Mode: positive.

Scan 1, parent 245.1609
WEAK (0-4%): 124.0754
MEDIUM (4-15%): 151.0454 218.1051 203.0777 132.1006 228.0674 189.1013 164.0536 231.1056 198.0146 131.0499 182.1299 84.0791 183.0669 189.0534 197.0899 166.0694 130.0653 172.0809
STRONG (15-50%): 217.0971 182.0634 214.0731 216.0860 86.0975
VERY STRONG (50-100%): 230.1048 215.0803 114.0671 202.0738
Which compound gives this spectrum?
Best ion formula, uncertain: C10H21N4O3+. This scan alone may not settle the call. Some main peaks are unassigned, so the spectrum may be mixed. tR 58 s.

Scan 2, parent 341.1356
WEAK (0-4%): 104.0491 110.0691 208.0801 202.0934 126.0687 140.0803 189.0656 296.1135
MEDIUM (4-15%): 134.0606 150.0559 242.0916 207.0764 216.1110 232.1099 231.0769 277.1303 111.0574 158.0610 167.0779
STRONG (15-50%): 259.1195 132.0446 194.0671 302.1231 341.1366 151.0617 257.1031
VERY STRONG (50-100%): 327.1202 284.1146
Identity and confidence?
Ranked ion formulas (unconfirmed): C15H21N2O7+, score 0.67. The first would be C15H20N2O7 as [M+H]+. Assuming C15H21N2O7+: peaks explained: 327.1202 C14H19N2O7+, 302.1231 C13H20NO7+, 284.1146 C13H18NO6+, 259.1195 C12H19O6+, 257.1031 C12H17O6+, 231.0769 C12H11N2O3+, 207.0764 C10H11N2O3+, 194.0671 C6H12NO6+, 158.0610 C10H8NO+, 150.0559 C8H8NO2+, 134.0606 C8H8NO+, 132.0446 C8H6NO+. tR 57 s.

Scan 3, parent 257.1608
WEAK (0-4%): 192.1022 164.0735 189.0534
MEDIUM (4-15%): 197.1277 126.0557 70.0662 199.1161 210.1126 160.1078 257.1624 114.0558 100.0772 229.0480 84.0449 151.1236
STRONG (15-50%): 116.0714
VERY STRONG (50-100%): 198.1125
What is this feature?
Ion C11H21N4O3+, likely [M+H]+ of C11H20N4O3; structure open. Estimated probability 0.72. tR 34 s.
Peak formulas, by exact mass: m/z 257.1624 precursor; m/z 198.1125 C10H16NO3+ loss of CH5N3; m/z 160.1078 C6H14N3O2+ loss of C5H7NO; m/z 151.1236 C9H15N2+ loss of C2H6N2O3; m/z 126.0557 C6H8NO2+ loss of C5H13N3O; m/z 116.0714 C5H10NO2+ loss of C6H11N3O; m/z 114.0558 C5H8NO2+ loss of C6H13N3O; m/z 84.0449 C4H6NO+ loss of C7H15N3O2; m/z 70.0662 C4H8N+ loss of C7H13N3O3
Structure candidates for C11H20N4O3 [M+H]+, most likely first: NC(N)=NCCCCC(=O)N1CCCC1C(=O)O (in silico), p=17%; not listed, p=83%

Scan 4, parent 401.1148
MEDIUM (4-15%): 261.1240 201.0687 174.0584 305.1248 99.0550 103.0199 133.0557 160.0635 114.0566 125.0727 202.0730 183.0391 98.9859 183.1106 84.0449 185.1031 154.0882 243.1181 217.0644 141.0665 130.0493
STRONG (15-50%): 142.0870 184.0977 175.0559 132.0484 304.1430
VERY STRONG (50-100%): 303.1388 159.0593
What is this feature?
Tentatively S-acetylphosphopantotheine, CC(=O)SCCNC(=O)CCNC(=O)C(O)C(C)(C)COP(=O)(O)O (C13H25N2O8PS, [M+H]+). Likely class: Carboxylic acids and derivatives. Estimated probability 0.66. tR 75 s.
Peak formulas, by exact mass: m/z 303.1388 C13H23N2O4S+ loss of H3PO4; m/z 217.0644 C8H13N2O3S+ loss of C5H13O5P; m/z 201.0687 C9H14O3P+; m/z 184.0977 C9H14NO3+; m/z 174.0584 C7H12NO2S+; m/z 159.0593 C6H11N2OS+; m/z 142.0870 C7H12NO2+; m/z 141.0665 C6H9N2O2+; m/z 132.0484 C5H10NOS+; m/z 99.0550 C4H7N2O+; m/z 84.0449 C4H6NO+
Structure candidates for C13H25N2O8PS [M+H]+, most likely first: S-acetylphosphopantotheine, CC(=O)SCCNC(=O)CCNC(=O)C(O)C(C)(C)COP(=O)(O)O, p=66%; not listed, p=34%

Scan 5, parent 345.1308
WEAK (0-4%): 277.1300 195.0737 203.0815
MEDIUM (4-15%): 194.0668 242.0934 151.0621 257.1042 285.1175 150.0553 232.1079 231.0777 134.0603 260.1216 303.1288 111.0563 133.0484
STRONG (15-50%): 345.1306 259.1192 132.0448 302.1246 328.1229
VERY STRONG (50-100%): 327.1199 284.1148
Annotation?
Ranked ion formulas (unconfirmed): C15H25N2O3S2+, score 0.25. Neutral losses: H2O to 327.1199, HNCO to 302.1246. tR 56 s.

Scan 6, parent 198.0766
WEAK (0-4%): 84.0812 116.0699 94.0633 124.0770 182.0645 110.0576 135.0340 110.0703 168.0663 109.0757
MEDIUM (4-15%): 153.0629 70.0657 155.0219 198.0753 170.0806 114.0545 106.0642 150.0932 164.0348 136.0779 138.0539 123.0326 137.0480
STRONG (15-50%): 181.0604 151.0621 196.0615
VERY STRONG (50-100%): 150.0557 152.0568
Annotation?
Best ion formula, uncertain: C9H12NO4+. This spectrum alone may not be enough to confirm it. tR 29 s.

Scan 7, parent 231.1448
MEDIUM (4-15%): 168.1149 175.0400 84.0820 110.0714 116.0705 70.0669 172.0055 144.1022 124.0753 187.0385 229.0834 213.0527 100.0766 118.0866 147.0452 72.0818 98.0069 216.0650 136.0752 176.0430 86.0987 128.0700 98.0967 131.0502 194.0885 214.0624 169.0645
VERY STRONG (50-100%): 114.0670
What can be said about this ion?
Best ion formula, uncertain: C9H19N4O3+. Estimated probability 0.51. tR 26 s.
Peak formulas, by exact mass: m/z 144.1022 C7H14NO2+ loss of C2H5N3O; m/z 124.0753 C7H10NO+ loss of C2H9N3O2; m/z 118.0866 C5H12NO2+ loss of C4H7N3O; m/z 114.0670 C4H8N3O+ loss of C5H11NO2; m/z 110.0714 C5H8N3+ loss of C4H11NO3; m/z 100.0766 C5H10NO+ loss of C4H9N3O2; m/z 98.0967 C6H12N+ loss of C3H7N3O3; m/z 84.0820 C5H10N+ loss of C4H9N3O3; m/z 72.0818 C4H10N+ loss of C5H9N3O3

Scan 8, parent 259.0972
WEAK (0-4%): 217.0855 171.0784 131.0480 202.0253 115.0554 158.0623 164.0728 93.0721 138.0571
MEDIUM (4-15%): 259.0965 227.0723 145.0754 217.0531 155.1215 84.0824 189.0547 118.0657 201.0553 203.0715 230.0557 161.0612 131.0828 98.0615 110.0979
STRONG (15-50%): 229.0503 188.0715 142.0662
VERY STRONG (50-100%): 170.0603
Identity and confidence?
Likely metal adduct ion. Estimated probability 0.70. tR 78 s.

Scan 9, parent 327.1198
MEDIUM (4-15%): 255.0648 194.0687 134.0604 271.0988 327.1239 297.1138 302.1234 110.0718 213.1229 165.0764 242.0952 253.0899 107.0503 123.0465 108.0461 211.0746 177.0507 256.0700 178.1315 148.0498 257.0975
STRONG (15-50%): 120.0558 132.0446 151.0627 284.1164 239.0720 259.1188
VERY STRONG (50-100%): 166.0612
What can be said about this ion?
Small ions: 120.0558 C6H6N3+, 107.0503 C7H7O+. tR 58 s.

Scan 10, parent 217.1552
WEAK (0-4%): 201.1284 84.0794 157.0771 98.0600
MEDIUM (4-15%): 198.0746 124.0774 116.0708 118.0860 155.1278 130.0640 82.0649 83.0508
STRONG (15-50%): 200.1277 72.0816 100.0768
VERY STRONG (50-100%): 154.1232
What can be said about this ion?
Ion C10H21N2O3+, likely [M+H]+ of C10H20N2O3; structure open. Likely class: Carboxylic acids and derivatives. This scan alone may not settle the call. Estimated probability 0.72. tR 31 s.
Peak formulas, by exact mass: m/z 154.1232 C9H16NO+ loss of CH5NO2; m/z 118.0860 C5H12NO2+ loss of C5H9NO; m/z 116.0708 C5H10NO2+ loss of C5H11NO; m/z 100.0768 C5H10NO+ loss of C5H11NO2; m/z 82.0649 C5H8N+ loss of C5H13NO3; m/z 72.0816 C4H10N+ loss of C6H11NO3

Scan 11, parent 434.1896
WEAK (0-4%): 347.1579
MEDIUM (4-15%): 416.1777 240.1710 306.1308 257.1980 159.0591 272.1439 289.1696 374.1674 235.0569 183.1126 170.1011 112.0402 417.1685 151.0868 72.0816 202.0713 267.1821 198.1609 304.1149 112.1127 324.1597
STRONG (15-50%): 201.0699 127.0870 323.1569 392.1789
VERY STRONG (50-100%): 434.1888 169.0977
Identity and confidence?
Ion C17H32N5O4S2+, likely [M+H]+ of C17H31N5O4S2; structure open. Likely class: Carboxylic acids and derivatives. Estimated probability 0.86. tR 23 s.
Peak formulas, by exact mass: m/z 434.1888 precursor; m/z 392.1789 C15H30N5O3S2+ loss of C2H2O; m/z 374.1674 C15H28N5O2S2+ loss of C2H4O2; m/z 347.1579 C14H27N4O2S2+ loss of C3H5NO2; m/z 323.1569 C12H27N4O2S2+ loss of C5H5NO2; m/z 306.1308 C12H24N3O2S2+ loss of C5H8N2O2; m/z 304.1149 C12H22N3O2S2+ loss of C5H10N2O2; m/z 289.1696 C12H25N4O2S+ loss of C5H7NO2S; m/z 272.1439 C12H22N3O2S+ loss of C5H10N2O2S; m/z 267.1821 C13H23N4O2+ loss of C4H9NO2S2; m/z 257.1980 C12H25N4O2+ loss of C5H7NO2S2; m/z 240.1710 C12H22N3O2+ loss of C5H10N2O2S2; m/z 235.0569 C8H15N2O2S2+ loss of C9H17N3O2; m/z 198.1609 C10H20N3O+; m/z 183.1126 C9H15N2O2+; m/z 169.0977 C8H13N2O2+; m/z 159.0591 C6H11N2OS+; m/z 151.0868 C8H11N2O+; m/z 127.0870 C6H11N2O+; m/z 112.1127 C7H14N+; m/z 112.0402 C5H6NO2+; m/z 72.0816 C4H10N+

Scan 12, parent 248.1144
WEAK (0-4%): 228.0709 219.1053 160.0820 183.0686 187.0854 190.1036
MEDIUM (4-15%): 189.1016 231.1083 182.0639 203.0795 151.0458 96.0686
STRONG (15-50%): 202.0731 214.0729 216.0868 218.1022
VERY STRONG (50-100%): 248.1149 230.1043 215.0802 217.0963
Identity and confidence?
Ion C11H14N5O2+, likely [M+H]+ of C11H13N5O2; structure open. Estimated probability 0.75. tR 58 s.
Peak formulas, by exact mass: m/z 248.1149 precursor; m/z 230.1043 C11H12N5O+ loss of H2O; m/z 217.0963 C10H11N5O+•; m/z 215.0802 C10H9N5O+•; m/z 214.0729 C10H8N5O+ loss of CH6O; m/z 202.0731 C9H8N5O+ loss of C2H6O; m/z 189.1016 C9H11N5+•
Structure candidates for C11H13N5O2 [M+H]+, most likely first: CC(CO)c1cn2c3nc[nH]c3c(=O)n(C)c2n1 (in silico), p=17%; not listed, p=83%

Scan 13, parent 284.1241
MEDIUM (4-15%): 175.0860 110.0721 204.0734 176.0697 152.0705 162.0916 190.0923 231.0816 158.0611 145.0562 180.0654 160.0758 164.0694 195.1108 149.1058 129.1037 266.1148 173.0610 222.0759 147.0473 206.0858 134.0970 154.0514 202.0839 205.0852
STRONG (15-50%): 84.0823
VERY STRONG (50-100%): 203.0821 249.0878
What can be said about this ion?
Best ion formula, uncertain: C12H18N3O5+. Estimated probability 0.56. tR 41 s.
Peak formulas, by exact mass: m/z 266.1148 C12H16N3O4+ loss of H2O; m/z 249.0878 C12H13N2O4+ loss of H2O + NH3; m/z 222.0759 C11H12NO4+ loss of CH6N2O; m/z 203.0821 C11H11N2O2+ loss of CH7NO3; m/z 202.0839 C7H12N3O4+ loss of C5H6O; m/z 180.0654 C9H10NO3+ loss of C3H8N2O2; m/z 173.0610 C11H9O2+ loss of CH9N3O3; m/z 162.0916 C10H12NO+ loss of C2H6N2O4; m/z 160.0758 C10H10NO+ loss of C2H8N2O4; m/z 158.0611 C10H8NO+ loss of C2H10N2O4; m/z 154.0514 C7H8NO3+ loss of C5H10N2O2; m/z 152.0705 C8H10NO2+ loss of C4H8N2O3; m/z 134.0970 C9H12N+ loss of C3H6N2O5; m/z 129.1037 C6H13N2O+ loss of C6H5NO4; m/z 110.0721 C5H8N3+ loss of C7H10O5

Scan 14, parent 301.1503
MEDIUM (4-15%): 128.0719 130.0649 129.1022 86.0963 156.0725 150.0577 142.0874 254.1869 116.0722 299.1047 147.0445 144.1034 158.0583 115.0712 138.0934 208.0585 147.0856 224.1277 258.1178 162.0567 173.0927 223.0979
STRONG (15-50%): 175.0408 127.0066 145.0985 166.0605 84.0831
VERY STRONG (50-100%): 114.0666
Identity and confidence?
Small ions: 173.0927 C7H13N2O3+, 142.0874 C7H12NO2+, 130.0649 C9H8N+, 128.0719 C6H10NO2+, 114.0666 C4H8N3O+, 86.0963 C5H12N+. tR 60 s.

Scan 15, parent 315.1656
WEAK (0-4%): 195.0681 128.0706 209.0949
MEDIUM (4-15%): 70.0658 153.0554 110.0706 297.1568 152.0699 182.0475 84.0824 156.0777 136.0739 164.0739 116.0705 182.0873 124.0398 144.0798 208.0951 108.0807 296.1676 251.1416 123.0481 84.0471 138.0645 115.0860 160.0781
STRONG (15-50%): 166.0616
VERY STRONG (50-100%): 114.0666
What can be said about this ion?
Ranked ion formulas (unconfirmed): C13H23N4O5+, score 0.42. Small ions: 124.0398 C6H6NO2+, 116.0705 C5H10NO2+, 114.0666 C4H8N3O+, 108.0807 C7H10N+, 70.0658 C4H8N+. tR 38 s.

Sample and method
Source: Mus musculus
Instrument: maXis
Treatment: Salmonella infection
Time: day 10
Health: healthy
Sex: male
Method: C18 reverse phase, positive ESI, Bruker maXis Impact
Material: feces
Extract: 50% methanol
Project: SEED - Mouse Fecal Samples
Tags: mouse, fecal, CMI, SEED
